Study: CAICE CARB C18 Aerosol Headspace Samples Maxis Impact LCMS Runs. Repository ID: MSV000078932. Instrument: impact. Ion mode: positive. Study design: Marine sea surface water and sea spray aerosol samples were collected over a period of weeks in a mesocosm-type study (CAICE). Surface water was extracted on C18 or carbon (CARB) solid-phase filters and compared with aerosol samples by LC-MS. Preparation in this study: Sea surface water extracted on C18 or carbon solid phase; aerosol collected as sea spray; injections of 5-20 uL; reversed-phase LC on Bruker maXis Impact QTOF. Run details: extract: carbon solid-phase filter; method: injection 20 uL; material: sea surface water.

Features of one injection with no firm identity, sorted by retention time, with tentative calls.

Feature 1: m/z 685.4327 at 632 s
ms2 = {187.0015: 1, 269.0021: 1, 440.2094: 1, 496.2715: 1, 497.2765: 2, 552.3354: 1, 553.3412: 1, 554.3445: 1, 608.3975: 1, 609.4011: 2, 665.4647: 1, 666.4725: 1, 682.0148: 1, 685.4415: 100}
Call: [M+Na]+ of C42H63O4P, probably Tris(2,4-di-tert-butylphenyl)phosphate, CC(C)(C)c1ccc(OP(=O)(Oc2ccc(C(C)(C)C)cc2C(C)(C)C)Oc2ccc(C(C)(C)C)cc2C(C)(C)C)c(C(C)(C)C)c1. This ion alone may not settle the call. Estimated probability 0.71.

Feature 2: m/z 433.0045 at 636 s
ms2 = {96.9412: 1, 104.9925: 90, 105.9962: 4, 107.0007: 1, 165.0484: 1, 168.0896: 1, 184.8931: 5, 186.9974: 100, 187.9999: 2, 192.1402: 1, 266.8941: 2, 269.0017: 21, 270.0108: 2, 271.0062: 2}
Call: Probably not a sample metabolite as such: salt cluster ion, C10H15O10Na6+. Estimated probability 0.87.

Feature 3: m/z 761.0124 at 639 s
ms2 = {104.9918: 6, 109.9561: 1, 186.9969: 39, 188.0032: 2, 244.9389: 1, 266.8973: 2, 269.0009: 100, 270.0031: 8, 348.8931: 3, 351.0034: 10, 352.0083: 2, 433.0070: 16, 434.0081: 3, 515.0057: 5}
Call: Probably not a sample metabolite as such: salt cluster ion, C18H27O18Na10+. Estimated probability 0.63.

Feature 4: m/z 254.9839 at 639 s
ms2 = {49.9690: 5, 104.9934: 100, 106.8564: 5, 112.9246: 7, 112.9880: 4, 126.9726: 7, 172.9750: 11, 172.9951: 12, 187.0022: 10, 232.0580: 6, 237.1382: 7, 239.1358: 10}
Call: Probably not a sample metabolite as such: salt cluster ion, C5H7O6Na4+. Estimated probability 0.97.

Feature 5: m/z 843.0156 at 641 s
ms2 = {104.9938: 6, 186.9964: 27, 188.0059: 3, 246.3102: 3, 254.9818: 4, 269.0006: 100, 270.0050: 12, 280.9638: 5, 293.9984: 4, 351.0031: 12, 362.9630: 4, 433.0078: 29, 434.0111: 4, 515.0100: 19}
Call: Probably not a sample metabolite as such: salt cluster ion, C20H30O20Na11+. This scan alone may not settle the call. Estimated probability 0.75.

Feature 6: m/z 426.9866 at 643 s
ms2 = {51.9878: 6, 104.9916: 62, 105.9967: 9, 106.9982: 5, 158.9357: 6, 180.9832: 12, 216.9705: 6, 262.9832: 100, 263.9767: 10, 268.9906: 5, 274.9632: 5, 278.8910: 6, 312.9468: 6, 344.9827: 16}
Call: Reads as inorganic or metal-containing ion. This scan alone may not settle the call. Estimated probability 0.71.
